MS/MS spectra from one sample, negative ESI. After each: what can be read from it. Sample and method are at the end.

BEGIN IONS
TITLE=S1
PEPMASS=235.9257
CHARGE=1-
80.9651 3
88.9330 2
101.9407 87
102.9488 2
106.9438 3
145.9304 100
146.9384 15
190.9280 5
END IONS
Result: Likely inorganic or metal-containing ion. tR 178 s. Collision energy 30.

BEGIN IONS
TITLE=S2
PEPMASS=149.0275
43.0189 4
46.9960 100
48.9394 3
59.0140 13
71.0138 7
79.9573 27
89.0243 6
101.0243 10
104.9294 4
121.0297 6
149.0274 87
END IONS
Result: Likely 2-hydroxy-4-(methylthio)butanoate, CSCCC(O)C(=O)O (C5H10O3S, [M-H]-). Likely class: Fatty Acyls. tR 180 s. Collision energy 30.
Peaks:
  46.9960: CH3S-
  59.0140: C2H3O2- acetate or sugar cross-ring ion
  71.0138: C3H3O2-
  89.0243: C3H5O3-
  101.0243: C4H5O3-
  149.0274: C5H9O3S- precursor
Structure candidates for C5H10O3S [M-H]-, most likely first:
  2-hydroxy-4-(methylthio)butanoate, CSCCC(O)C(=O)O, p=0.76
  other, p=0.24

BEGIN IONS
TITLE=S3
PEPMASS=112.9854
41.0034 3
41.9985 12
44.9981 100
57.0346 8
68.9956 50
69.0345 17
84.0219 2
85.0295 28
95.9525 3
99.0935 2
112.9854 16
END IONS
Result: Ion C2F3O2-, likely [M-H]- of C2HF3O2; structure open. Some main peaks are unassigned, so the spectrum may be mixed. tR 180 s. Collision energy 30.

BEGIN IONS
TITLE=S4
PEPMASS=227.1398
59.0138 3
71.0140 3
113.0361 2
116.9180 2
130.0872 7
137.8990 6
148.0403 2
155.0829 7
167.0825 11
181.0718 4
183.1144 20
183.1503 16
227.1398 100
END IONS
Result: [M-H]- of C11H20N2O3; a weak lead is Pro-ile, CCC(C)C(NC(=O)C1CCCN1)C(=O)O or something close to it. Likely class: Carboxylic acids and derivatives. This scan alone may not settle the call. The spectrum may be mixed. tR 178 s. Collision energy 30.
Peaks:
  59.0138: C2H3O2-
  71.0140: C3H3O2-
  113.0361: C4H5N2O2-
  130.0872: C6H12NO2-
  155.0829: C7H11N2O2-
  167.0825: C8H11N2O2-
  183.1144: C9H15N2O2-
  183.1503: C10H19N2O-
  227.1398: C11H19N2O3- precursor
Structure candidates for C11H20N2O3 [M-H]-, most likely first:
  Pro-ile, CCC(C)C(NC(=O)C1CCCN1)C(=O)O, p=0.47
  2-methyl-2-(pyrrolidine-2-carbonylamino)pentanoic acid, CCCC(C)(NC(=O)C1CCCN1)C(=O)O, p=0.04
  other, p=0.49

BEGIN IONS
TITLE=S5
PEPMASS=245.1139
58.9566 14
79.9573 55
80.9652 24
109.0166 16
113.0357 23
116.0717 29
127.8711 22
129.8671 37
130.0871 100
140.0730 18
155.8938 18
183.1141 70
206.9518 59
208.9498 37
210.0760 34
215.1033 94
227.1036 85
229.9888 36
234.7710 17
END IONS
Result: Ion C10H17N2O5-, likely [M-H]- of C10H18N2O5; structure open. Likely class: Carboxylic acids and derivatives. This scan alone may not settle the call. tR 178 s. Collision energy 30.
Peaks:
  109.0166: C5H3NO2-•
  113.0357: C4H5N2O2-
  116.0717: C5H10NO2-
  130.0871: C6H12NO2-
  183.1141: C9H15N2O2-
  210.0760: C10H12NO4-
  215.1033: C9H15N2O4-
  227.1036: C10H15N2O4-
Structure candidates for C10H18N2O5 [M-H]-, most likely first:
  CC(=O)NC(CO)C(=O)NC(C(=O)O)C(C)C (in silico), p=0.17
  other, p=0.83

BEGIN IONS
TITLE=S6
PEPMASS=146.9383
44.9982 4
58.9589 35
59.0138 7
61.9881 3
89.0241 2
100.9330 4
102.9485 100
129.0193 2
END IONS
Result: Probably not a sample metabolite as such: iron adduct ion, FeC2H3O4-. tR 181 s. Collision energy 30.

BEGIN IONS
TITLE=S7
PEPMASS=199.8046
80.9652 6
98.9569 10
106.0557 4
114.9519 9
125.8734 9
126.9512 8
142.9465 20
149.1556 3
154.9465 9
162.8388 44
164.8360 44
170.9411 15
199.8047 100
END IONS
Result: Likely inorganic or metal-containing ion. tR 179 s. Collision energy 30.

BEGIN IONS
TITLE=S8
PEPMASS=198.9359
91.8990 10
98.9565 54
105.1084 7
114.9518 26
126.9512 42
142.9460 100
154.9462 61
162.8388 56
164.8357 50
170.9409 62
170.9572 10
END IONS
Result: Likely inorganic or metal-containing ion. tR 179 s. Collision energy 30.

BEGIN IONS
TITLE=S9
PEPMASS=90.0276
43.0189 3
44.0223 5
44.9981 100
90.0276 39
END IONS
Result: The ion is C3H5O3-. The selected precursor is its M+1 isotope peak. tR 178 s. Collision energy 30.

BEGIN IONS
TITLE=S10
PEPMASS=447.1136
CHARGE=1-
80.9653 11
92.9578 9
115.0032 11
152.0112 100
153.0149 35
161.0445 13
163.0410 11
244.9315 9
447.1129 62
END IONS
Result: Ion C18H23O13-, likely [M-H]- of C18H24O13; structure open. This scan alone may not settle the call. tR 181 s. Collision energy 30.
Peaks:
  115.0032: C4H3O4-
  152.0112: C7H4O4-•
  161.0445: C6H9O5-
  447.1129: C18H23O13- precursor
Structure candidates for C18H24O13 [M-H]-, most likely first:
  O=C(O)c1ccc(OC2OC(COC3OCC(O)C(O)C3O)C(O)C(O)C2O)c(O)c1, p=0.23
  O=C(O)c1cc(OC2OC(CO)C(O)C(O)C2OC2OCC(O)(CO)C2O)ccc1O, p=0.05
  O=C(O)c1ccc(O)c(OC2OCC(OC3OC(CO)C(O)C(O)C3O)C(O)C2O)c1 (in silico), p=0.03
  other, p=0.69

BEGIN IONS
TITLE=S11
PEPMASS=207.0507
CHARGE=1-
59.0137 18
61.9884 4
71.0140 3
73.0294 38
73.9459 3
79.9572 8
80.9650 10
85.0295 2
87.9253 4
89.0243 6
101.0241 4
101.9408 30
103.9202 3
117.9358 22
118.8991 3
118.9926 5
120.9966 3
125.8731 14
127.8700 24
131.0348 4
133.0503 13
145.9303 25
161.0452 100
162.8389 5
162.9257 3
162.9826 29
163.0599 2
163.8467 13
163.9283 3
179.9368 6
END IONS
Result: The ion is C7H11O7-. This scan alone may not settle the call. tR 181 s. Collision energy 30.
Peaks:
  59.0137: C2H3O2-
  73.0294: C3H5O2-
  89.0243: C3H5O3-
  131.0348: C5H7O4-
  133.0503: C5H9O4-
  161.0452: C6H9O5-

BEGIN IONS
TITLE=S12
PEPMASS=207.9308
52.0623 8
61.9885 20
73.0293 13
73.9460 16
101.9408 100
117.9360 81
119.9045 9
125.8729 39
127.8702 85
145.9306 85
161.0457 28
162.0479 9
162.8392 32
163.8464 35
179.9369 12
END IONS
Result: Likely inorganic or metal-containing ion. tR 178 s. Collision energy 30.

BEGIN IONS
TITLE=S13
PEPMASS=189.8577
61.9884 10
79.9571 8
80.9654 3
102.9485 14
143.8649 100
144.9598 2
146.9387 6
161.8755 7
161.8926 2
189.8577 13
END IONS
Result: Likely inorganic or metal-containing ion. This scan alone may not settle the call. tR 182 s. Collision energy 30.

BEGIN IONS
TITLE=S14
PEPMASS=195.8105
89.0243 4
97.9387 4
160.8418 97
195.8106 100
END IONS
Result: Likely inorganic or metal-containing ion. This scan alone may not settle the call. tR 181 s. Collision energy 30.

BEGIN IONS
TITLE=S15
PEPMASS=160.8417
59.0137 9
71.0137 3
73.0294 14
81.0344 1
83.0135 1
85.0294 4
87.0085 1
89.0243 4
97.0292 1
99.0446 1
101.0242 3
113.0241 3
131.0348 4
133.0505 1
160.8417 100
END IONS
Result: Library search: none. Formula: undetermined. tR 180 s. Collision energy 30.

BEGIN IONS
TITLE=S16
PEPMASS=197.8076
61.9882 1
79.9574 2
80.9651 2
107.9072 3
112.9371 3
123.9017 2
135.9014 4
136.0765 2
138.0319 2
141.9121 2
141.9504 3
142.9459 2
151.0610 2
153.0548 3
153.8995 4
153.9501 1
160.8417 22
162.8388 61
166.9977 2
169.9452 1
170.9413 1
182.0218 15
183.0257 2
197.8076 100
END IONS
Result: Likely inorganic or metal-containing ion. tR 181 s. Collision energy 30.

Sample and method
Organism or sample type: Mus musculus
Mass spectrometer: Thermo Orbitrap Exploris 120
Treatment: sodium fluoride (gavage)
Extract: 80% methanol-water
Material: ileal contents
Time: 8 weeks
Dose: 24 mg/kg
Strain: C57BL/6J
Data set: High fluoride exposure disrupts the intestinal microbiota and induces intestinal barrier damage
